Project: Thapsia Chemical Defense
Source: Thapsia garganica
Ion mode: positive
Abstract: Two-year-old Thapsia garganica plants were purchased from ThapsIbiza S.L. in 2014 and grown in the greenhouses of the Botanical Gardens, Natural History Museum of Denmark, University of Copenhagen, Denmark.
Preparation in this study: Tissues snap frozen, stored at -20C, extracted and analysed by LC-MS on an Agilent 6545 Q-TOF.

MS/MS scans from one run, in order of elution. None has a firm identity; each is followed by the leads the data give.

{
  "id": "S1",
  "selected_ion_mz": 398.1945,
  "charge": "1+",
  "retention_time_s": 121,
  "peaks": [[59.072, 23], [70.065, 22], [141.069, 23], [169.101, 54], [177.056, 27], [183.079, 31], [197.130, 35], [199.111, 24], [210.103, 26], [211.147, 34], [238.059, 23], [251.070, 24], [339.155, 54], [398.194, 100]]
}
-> Tentative composition C21H29NNaO5+. Another ion of the same compound would help confirm this.
Fragment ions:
70.065 = C4H8N+
141.069 = C11H9+
169.101 = C13H13+
177.056 = C13H7N+•
199.111 = C14H15O+
210.103 = C15H14O+•
211.147 = C16H19+
238.059 = C13H11NaO3+•
339.155 = C19H24NaO4+ (C2H5NO lost)
398.194 = precursor

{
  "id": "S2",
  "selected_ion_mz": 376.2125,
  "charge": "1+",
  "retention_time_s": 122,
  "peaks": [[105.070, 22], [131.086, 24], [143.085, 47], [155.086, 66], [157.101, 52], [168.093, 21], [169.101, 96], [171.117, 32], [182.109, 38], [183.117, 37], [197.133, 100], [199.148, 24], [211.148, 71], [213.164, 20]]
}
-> Tentative composition C21H30NO5+.
Fragment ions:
105.070 = C8H9+
131.086 = C10H11+
143.085 = C11H11+
155.086 = C12H11+
157.101 = C12H13+
168.093 = C13H12+•
169.101 = C13H13+
171.117 = C13H15+
182.109 = C14H14+•
183.117 = C14H15+
197.133 = C15H17+
199.148 = C15H19+
211.148 = C16H19+
213.164 = C16H21+

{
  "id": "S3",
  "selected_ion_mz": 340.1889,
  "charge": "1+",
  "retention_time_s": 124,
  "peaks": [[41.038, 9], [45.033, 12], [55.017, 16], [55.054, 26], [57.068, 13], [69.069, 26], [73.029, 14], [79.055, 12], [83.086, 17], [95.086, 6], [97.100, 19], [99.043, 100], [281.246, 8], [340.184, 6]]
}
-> Tentative composition C19H27NNaO3+. Another ion of the same compound would help confirm this.
Fragment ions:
41.038 = C3H5+
45.033 = C2H5O+
55.017 = C3H3O+
55.054 = C4H7+
69.069 = C5H9+
73.029 = C3H5O2+
79.055 = C6H7+
83.086 = C6H11+
95.086 = C7H11+
97.100 = C7H13+
99.043 = C5H7O2+
340.184 = precursor

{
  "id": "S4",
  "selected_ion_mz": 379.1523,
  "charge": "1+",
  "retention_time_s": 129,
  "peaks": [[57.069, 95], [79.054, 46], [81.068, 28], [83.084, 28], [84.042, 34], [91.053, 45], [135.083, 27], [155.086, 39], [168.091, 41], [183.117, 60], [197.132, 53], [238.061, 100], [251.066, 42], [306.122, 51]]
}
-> Tentative composition C21H24NaO5+.
Fragment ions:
57.069 = C4H9+
79.054 = C6H7+
155.086 = C12H11+
183.117 = C14H15+
197.132 = C15H17+
238.061 = C15H10O3+•
306.122 = C18H19NaO3+•

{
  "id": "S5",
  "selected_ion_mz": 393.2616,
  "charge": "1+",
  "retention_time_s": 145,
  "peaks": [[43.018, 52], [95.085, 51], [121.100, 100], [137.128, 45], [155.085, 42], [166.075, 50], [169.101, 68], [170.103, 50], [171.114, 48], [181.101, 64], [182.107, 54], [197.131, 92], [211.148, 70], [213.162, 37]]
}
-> By mass alone: 170.103 C6H12N5O+, 169.101 C13H13+, 155.085 C12H11+, 121.100 C9H13+, 95.085 C7H11+, 43.018 C2H3O+. No confident formula. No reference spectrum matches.

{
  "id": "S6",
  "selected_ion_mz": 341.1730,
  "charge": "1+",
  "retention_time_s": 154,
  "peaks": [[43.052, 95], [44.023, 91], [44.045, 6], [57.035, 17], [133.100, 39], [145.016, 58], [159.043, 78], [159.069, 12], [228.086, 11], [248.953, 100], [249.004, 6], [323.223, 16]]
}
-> Composition C19H26NaO4+; not identified further. Another ion of the same compound would help confirm this. Some main peaks are unassigned, so the spectrum may be mixed.

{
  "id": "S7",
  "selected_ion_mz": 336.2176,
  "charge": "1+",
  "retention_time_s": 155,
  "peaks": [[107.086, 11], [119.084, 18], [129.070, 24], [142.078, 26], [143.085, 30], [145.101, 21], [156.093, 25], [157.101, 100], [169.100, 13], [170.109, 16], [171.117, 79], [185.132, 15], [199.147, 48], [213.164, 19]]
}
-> Tentative composition C19H30NO4+.
Fragment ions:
107.086 = C8H11+
119.084 = C9H11+
129.070 = C10H9+
142.078 = C11H10+•
143.085 = C11H11+
145.101 = C11H13+
156.093 = C12H12+•
157.101 = C12H13+
169.100 = C13H13+
170.109 = C13H14+•
171.117 = C13H15+
185.132 = C14H17+
199.147 = C15H19+
213.164 = C16H21+

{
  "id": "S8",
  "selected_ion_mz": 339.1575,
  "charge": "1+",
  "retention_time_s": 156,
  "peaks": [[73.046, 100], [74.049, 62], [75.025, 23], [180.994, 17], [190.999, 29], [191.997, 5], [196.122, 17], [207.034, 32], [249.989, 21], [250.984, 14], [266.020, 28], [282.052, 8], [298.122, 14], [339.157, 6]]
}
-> Tentative composition C19H24NaO4+. Another ion of the same compound would help confirm this. Some main peaks are unassigned, so the spectrum may be mixed.

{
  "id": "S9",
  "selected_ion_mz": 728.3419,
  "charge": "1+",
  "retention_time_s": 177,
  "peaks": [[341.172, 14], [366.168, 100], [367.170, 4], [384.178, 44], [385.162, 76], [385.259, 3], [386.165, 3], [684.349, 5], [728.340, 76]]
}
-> Formula candidates: C42H50NO10+, score 0.15. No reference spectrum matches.

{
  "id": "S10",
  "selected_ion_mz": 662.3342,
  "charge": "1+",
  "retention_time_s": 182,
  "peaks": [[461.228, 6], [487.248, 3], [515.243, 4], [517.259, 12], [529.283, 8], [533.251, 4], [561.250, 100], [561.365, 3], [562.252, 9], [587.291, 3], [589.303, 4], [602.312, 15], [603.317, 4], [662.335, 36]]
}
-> Likely formula C39H43N5O5 ([M+H]+, ion C39H44N5O5+).
Fragment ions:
461.228 = C36H29+
515.243 = C33H31N4O2+
517.259 = C33H33N4O2+
529.283 = C36H37N2O2+
561.250 = C34H33N4O4+
602.312 = C37H40N5O3+ (C2H4O2 lost)
662.335 = precursor
Possible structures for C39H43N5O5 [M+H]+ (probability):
C=CC(=O)Nc1cc(Nc2cc(-c3cccc(NC(=O)c4ccc(C(C)(C)C)cc4)c3C)cn(C)c2=O)ccc1C(=O)N1CCCC(O)C1, p=7%
C=CC(=O)Nc1cc(Nc2cc(-c3cccc(NC(=O)c4ccc(C(C)(C)C)cc4)c3C)cn(C)c2=O)ccc1C(=O)N1CCC(O)CC1, p=6%
something else, p=87%

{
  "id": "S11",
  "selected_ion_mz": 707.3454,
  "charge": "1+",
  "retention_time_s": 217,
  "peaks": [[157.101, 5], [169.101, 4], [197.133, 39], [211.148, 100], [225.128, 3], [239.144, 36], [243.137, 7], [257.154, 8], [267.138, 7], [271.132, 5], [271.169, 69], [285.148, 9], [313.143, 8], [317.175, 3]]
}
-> Formula candidates: C33H55O16+, score 0.14; C40H51O11+, score 0.11; C28H55N2O18+, score 0.10. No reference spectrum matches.

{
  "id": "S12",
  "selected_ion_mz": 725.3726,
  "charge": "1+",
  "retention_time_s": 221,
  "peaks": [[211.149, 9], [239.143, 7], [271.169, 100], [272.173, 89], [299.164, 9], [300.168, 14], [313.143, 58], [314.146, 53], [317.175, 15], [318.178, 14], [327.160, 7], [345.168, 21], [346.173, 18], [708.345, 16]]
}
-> Neutral losses: NH3 to 708.345. Formula candidates: C32H57N2O16+, score 0.25. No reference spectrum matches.

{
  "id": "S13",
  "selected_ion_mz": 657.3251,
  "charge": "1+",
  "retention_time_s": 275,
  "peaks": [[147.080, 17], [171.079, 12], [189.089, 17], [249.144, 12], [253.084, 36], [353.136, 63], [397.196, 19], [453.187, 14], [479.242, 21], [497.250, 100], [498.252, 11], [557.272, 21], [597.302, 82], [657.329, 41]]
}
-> Neutral losses: C2H4O2 to 597.302. No confident formula. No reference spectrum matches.

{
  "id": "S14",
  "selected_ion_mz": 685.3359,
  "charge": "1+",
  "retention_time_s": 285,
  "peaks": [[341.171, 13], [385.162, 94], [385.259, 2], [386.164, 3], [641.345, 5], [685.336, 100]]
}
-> Formula candidates: C39H50NaO9+, score 0.19. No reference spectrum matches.

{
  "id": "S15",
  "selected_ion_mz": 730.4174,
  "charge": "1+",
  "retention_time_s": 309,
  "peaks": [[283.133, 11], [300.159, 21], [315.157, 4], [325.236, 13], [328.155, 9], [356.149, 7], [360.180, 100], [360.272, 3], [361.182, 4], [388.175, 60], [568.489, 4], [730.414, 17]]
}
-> Formula candidates: C40H60NO11+, score 0.59. Under C40H60NO11+: fragments: 388.175 C21H26NO6+, 360.180 C20H26NO5+, 356.149 C20H22NO5+, 328.155 C19H22NO4+, 325.236 C19H33O4+, 300.159 C18H22NO3+, 283.133 C18H19O3+. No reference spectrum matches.
